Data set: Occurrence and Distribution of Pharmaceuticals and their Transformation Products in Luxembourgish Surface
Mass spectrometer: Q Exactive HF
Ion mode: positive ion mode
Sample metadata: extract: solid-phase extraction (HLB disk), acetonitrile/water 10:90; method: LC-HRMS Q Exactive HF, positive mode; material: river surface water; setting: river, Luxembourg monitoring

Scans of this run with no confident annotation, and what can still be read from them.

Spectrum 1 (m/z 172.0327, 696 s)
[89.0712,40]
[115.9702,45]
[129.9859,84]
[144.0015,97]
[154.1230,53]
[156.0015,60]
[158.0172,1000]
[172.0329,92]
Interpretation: Likely metal adduct ion. Estimated probability 0.56.

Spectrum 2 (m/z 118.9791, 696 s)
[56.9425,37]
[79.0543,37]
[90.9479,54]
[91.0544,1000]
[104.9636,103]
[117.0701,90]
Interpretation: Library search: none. Formula: undetermined.

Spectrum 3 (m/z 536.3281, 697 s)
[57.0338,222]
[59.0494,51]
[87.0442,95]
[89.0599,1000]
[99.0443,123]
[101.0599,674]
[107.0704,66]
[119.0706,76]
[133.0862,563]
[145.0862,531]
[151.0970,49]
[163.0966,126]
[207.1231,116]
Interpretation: Likely formula C22H46O13 ([M+NH4]+, ion C22H50NO13+). Estimated probability 0.87.
Peak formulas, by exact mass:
  57.0338 = C3H5O+
  59.0494 = C3H7O+
  87.0442 = C4H7O2+
  89.0599 = C4H9O2+
  99.0443 = C5H7O2+
  101.0599 = C5H9O2+
  107.0704 = C4H11O3+
  119.0706 = C5H11O3+
  133.0862 = C6H13O3+
  145.0862 = C7H13O3+
  151.0970 = C6H15O4+
  163.0966 = C7H15O4+
  207.1231 = C9H19O5+
Structure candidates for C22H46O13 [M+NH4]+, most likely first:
  OCCOCCOCCOCCOCC(O)COCC(O)COCCOCCOCCOCCO (in silico): 0.09
  OCCOCCOCCOCC(O)COCCOCCOCC(O)COCCOCCOCCO (in silico): 0.05
  OCCOCC(COCCO)(COCCO)COCC(COCCO)(COCCO)COCCO: 0.03
  something else: 0.83

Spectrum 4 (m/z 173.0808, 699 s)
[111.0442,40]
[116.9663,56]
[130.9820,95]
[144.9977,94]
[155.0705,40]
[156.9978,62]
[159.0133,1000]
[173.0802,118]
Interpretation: Ion formula probably C8H13O4+. Possibly formed in the source. Much of the strong signal is not assigned to this ion.

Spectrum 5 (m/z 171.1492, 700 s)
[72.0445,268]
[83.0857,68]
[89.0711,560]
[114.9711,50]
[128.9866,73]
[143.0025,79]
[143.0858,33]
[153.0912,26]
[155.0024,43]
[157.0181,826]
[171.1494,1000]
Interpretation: Ion formula probably C9H19N2O+. Estimated probability 0.75.
Peak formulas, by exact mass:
  72.0445 = C3H6NO+
  83.0857 = C6H11+
  89.0711 = C3H9N2O+
  171.1494 = precursor

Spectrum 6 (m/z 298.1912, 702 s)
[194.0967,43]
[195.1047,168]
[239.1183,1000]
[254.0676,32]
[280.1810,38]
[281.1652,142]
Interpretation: [M+H]+ of C18H23N3O, probably mono-isopropyl-disopyramide, CC(C)NCCC(C(N)=O)(c1ccccc1)c1ccccn1. Class: Pyridines and derivatives. Estimated probability 0.79.
Peak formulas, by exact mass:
  194.0967 = C14H12N+
  195.1047 = C14H13N+•
  239.1183 = C15H15N2O+ (*CCC(C(N)=O)(c1ccccc1)c1ccccn1)
  281.1652 = C18H21N2O+
Structure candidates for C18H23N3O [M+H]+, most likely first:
  mono-isopropyl-disopyramide, CC(C)NCCC(C(N)=O)(c1ccccc1)c1ccccn1: 0.79
  something else: 0.21

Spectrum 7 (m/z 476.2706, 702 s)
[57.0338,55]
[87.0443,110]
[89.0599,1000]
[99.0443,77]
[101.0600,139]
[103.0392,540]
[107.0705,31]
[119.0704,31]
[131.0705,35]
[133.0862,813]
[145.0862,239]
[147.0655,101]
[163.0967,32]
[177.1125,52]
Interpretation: Likely formula C19H38O12 ([M+NH4]+, ion C19H42NO12+). Estimated probability 0.86.
Peak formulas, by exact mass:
  57.0338 = C3H5O+
  87.0443 = C4H7O2+
  89.0599 = C4H9O2+
  99.0443 = C5H7O2+
  101.0600 = C5H9O2+
  103.0392 = C4H7O3+
  133.0862 = C6H13O3+
  145.0862 = C7H13O3+
  147.0655 = C6H11O4+
  177.1125 = C8H17O4+

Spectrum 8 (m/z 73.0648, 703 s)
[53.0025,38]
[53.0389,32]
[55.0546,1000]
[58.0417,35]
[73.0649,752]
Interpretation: Likely formula C4H8O ([M+H]+, ion C4H9O+). Class: Organooxygen compounds. Estimated probability 0.95.
Peak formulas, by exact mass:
  55.0546 = C4H7+
  73.0649 = precursor
Structure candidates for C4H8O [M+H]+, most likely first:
  Butanone, CCC(C)=O: 0.47
  2-methylpropanal, CC(C)C=O: 0.11
  something else: 0.42

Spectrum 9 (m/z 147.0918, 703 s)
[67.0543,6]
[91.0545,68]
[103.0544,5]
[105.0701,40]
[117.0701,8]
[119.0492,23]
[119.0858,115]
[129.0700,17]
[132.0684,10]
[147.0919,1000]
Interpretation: Likely formula C9H10N2 ([M+H]+, ion C9H11N2+).

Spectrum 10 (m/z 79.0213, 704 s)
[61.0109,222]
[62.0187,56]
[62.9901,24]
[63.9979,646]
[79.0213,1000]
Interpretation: Dimethyl sulfoxide, C[S+](C)[O-]; C2H6OS, [M+H]+. No standard was run. Estimated probability 0.90.
Peak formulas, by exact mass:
  61.0109 = C2H5S+
  79.0213 = precursor
Structure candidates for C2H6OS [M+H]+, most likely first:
  Dimethyl sulfoxide, C[S+](C)[O-]: 0.90
  something else: 0.10

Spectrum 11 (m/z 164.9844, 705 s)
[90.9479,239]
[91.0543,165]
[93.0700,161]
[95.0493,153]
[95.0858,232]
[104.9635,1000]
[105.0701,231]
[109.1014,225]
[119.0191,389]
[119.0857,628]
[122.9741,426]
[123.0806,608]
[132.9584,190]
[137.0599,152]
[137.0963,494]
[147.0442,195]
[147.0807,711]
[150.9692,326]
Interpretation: Probably not a sample metabolite as such: iron adduct ion, FeC3H9O4+. A better scan would help confirm this. Estimated probability 0.95.

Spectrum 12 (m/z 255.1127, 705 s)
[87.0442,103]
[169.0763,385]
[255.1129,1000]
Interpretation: Ion formula probably C15H15N2O2+. Estimated probability 0.65.
Peak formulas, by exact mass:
  87.0442 = C4H7O2+
  169.0763 = C11H9N2+
  255.1129 = precursor

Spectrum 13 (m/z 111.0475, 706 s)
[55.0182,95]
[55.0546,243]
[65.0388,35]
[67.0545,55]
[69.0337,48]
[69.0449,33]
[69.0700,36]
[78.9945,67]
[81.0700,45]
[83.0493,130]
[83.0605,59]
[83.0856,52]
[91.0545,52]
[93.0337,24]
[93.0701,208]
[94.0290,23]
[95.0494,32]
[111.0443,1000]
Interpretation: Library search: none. Formula: undetermined.

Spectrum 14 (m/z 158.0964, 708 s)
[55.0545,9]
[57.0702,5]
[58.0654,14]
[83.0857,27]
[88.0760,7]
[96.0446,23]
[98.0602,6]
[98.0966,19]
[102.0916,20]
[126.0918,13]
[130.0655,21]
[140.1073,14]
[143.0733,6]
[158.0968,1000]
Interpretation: Ion formula probably C11H12N+.

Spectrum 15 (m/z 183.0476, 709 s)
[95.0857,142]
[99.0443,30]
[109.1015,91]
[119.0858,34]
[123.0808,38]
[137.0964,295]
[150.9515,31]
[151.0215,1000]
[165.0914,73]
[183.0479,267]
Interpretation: Ion formula probably C9H11O2S+. Estimated probability 0.68.
Peak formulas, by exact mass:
  95.0857 = C7H11+
  151.0215 = C8H7OS+
  183.0479 = precursor

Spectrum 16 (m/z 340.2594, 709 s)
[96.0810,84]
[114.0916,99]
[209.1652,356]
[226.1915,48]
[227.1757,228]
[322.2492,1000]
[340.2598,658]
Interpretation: [M+H]+ of C18H33N3O3, probably O=C1CCCCCNC(=O)CCCCCNC(=O)CCCCCN1. Class: Lactams. Estimated probability 0.74.
Peak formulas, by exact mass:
  96.0810 = C6H10N+
  114.0916 = C6H12NO+
  209.1652 = C12H21N2O+
  226.1915 = C12H24N3O+
  227.1757 = C12H23N2O2+
  322.2492 = C18H32N3O2+
  340.2598 = precursor
Structure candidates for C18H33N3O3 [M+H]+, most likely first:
  O=C1CCCCCNC(=O)CCCCCNC(=O)CCCCCN1: 0.74
  something else: 0.26

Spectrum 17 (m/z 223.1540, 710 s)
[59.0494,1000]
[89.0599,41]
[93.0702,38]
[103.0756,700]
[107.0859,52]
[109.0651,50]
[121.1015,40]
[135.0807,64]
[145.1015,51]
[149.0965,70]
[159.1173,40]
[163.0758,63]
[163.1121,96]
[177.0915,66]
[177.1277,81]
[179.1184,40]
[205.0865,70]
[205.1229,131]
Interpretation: Tentatively Tetraglyme, COCCOCCOCCOCCOC (C10H22O5, [M+H]+). Class: Organooxygen compounds. Estimated probability 0.63.
Peak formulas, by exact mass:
  59.0494 = C3H7O+
  89.0599 = C4H9O2+
  103.0756 = C5H11O2+
  107.0859 = C8H11+
  109.0651 = C7H9O+
  121.1015 = C9H13+
  135.0807 = C9H11O+
Structure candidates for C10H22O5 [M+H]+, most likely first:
  Tetraglyme, COCCOCCOCCOCCOC: 0.63
  something else: 0.37

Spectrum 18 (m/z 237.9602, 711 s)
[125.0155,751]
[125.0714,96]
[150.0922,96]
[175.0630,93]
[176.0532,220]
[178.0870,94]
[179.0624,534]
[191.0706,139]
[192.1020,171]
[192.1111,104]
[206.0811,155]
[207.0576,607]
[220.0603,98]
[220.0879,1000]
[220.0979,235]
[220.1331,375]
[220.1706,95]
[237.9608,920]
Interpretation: Ion formula C7H5NNaO3S2+; adduct and structure open. Another ion of the same compound would help confirm this.

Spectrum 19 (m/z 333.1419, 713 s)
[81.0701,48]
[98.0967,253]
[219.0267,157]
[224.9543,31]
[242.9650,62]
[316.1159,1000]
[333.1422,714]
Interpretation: Tentatively Flecainide meta-O-dealkylated, O=C(NCC1CCCCN1)c1cc(O)ccc1OCC(F)(F)F (C15H19F3N2O3, [M+H]+). Class: Benzene and substituted derivatives. Estimated probability 0.69.
Peak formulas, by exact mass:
  81.0701 = C6H9+
  98.0967 = C6H12N+
  219.0267 = C9H6F3O3+
  316.1159 = C15H17F3NO3+
  333.1422 = precursor
Structure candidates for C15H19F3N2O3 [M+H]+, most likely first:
  Flecainide meta-O-dealkylated, O=C(NCC1CCCCN1)c1cc(O)ccc1OCC(F)(F)F: 0.69
  something else: 0.31

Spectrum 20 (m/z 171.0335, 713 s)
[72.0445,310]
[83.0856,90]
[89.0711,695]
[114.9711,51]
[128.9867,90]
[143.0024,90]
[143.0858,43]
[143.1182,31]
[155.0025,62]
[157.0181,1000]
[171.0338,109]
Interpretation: Probably not a sample metabolite as such: calcium adduct ion, CaC7H10NNa+. Estimated probability 0.72.

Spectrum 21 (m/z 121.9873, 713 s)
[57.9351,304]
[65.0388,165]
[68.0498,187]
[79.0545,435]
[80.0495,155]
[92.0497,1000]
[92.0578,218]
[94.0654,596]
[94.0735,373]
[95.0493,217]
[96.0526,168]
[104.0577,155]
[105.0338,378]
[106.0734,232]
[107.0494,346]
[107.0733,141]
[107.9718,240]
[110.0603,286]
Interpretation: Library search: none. Formula: undetermined.

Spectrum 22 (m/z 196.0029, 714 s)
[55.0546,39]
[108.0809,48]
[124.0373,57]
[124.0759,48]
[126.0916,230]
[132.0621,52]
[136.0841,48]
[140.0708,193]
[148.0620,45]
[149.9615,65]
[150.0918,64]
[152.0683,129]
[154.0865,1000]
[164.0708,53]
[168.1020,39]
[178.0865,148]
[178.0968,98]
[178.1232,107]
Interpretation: Probably not a sample metabolite as such: iron adduct ion, FeC4H12O5+. A better scan would help confirm this. Estimated probability 0.95.

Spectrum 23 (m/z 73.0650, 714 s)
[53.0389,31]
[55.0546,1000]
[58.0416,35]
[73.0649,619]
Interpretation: Likely formula C4H8O ([M+H]+, ion C4H9O+). Class: Organooxygen compounds. Estimated probability 0.95.
Peak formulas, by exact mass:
  55.0546 = C4H7+
  73.0649 = precursor
Structure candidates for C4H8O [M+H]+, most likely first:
  Butanone, CCC(C)=O: 0.47
  2-methylpropanal, CC(C)C=O: 0.11
  something else: 0.42

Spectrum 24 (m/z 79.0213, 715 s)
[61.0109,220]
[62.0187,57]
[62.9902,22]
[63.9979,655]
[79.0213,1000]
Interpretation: Dimethyl sulfoxide, C[S+](C)[O-]; C2H6OS, [M+H]+. No standard was run. Estimated probability 0.90.
Peak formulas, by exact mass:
  61.0109 = C2H5S+
  79.0213 = precursor
Structure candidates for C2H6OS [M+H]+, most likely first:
  Dimethyl sulfoxide, C[S+](C)[O-]: 0.90
  something else: 0.10

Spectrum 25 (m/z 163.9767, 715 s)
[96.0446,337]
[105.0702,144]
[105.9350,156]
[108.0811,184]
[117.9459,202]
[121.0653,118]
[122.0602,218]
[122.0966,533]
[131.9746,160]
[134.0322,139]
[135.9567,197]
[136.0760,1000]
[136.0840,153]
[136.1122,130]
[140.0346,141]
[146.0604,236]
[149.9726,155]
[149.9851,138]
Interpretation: Probably not a sample metabolite as such: iron adduct ion, FeC3H8O4+. A better scan would help confirm this. Estimated probability 0.94.
